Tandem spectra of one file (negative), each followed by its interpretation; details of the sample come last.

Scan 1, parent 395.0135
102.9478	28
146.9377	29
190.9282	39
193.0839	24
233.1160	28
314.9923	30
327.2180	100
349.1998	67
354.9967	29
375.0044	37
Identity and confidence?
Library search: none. No formula scored well. Precursor loses HF to 375.0044. The spectrum may be mixed. Retention time: 6.3 min. Collision energy 40.

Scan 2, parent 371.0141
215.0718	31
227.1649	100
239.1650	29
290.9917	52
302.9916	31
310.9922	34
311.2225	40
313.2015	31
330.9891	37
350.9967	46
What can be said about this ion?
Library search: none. No formula scored well. The spectrum may be mixed. Retention time: 6.3 min. Collision energy 40.

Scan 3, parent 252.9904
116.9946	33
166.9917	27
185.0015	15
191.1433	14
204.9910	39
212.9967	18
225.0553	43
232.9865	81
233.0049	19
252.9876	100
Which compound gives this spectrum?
Likely copper adduct ion: CuC9H11O3Na-. Estimated probability 0.60. The spectrum may be mixed. Retention time: 6.2 min. Collision energy 40.

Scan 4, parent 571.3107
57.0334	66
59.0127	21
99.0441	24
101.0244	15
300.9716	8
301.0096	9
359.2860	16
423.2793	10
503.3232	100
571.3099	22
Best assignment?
Tentative composition C27H48NaO11-. Another ion of the same compound would help confirm this. Retention time: 6.3 min. Collision energy 40.

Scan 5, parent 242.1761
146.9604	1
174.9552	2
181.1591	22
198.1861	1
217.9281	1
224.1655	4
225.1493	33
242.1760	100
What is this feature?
Ion formula C13H24NO3-; adduct and structure open. This scan alone may not settle the call. Retention time: 6.3 min. Collision energy 40.

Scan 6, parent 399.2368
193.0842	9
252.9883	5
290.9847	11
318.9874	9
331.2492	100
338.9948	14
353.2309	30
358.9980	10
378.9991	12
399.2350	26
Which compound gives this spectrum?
Ion formula C19H36NaO7-; adduct and structure open. Another ion of the same compound would help confirm this. The spectrum may be mixed. Retention time: 6.3 min. Collision energy 40.

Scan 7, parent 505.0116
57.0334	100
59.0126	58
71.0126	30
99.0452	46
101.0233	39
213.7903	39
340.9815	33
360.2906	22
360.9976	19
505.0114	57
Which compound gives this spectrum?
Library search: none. No formula scored well. The spectrum may be mixed. Retention time: 6.3 min. Collision energy 40.

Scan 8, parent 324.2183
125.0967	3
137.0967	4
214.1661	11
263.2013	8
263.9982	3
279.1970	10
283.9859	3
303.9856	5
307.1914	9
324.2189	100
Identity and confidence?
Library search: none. No formula scored well. Retention time: 6.3 min. Collision energy 40.

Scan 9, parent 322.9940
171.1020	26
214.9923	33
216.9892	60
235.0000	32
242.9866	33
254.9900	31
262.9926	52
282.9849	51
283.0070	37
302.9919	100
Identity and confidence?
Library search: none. No formula scored well. The spectrum may be mixed. Retention time: 6.3 min. Collision energy 40.

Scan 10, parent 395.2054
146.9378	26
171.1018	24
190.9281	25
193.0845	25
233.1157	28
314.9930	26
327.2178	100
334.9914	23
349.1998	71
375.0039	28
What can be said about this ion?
Ion formula C19H32NaO7-; adduct and structure open. Another ion of the same compound would help confirm this. The spectrum may be mixed. Retention time: 6.3 min. Collision energy 40.

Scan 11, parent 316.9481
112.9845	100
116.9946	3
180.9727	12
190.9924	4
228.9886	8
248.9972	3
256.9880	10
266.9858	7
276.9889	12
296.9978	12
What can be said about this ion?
Likely salt cluster ion: C5HO6F6Na2-. Estimated probability 0.86. Retention time: 6.3 min. Collision energy 40.

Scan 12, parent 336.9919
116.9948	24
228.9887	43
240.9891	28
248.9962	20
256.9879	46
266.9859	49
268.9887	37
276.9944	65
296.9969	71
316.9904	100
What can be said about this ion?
Likely metal adduct ion. Estimated probability 0.64. The spectrum may be mixed. Retention time: 6.3 min. Collision energy 40.

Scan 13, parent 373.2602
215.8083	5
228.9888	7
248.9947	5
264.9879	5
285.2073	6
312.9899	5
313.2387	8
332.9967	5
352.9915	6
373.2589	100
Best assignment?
Tentative composition C20H37O6-. This scan alone may not settle the call. The spectrum may be mixed. Retention time: 6.3 min. Collision energy 40.

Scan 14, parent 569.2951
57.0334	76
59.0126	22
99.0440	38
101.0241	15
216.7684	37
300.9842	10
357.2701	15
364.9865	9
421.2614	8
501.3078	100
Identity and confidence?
Tentative composition C27H46NaO11-. Another ion of the same compound would help confirm this. Retention time: 6.3 min. Collision energy 40.

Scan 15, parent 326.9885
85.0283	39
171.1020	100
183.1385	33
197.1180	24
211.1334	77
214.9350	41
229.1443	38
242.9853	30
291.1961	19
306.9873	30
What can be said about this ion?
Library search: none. No formula scored well. The spectrum may be mixed. Retention time: 6.3 min. Collision energy 40.

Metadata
Sample origin: Triticum aestivum
Acquired on: Thermo Q Exactive HF-X Orbitrap
Strain: Zhoumai 22
Method: negative polarity, C18
Material: grain
Extract: 80% methanol
Sample: cultivar: ZM22; sample source: wheat grains
Study: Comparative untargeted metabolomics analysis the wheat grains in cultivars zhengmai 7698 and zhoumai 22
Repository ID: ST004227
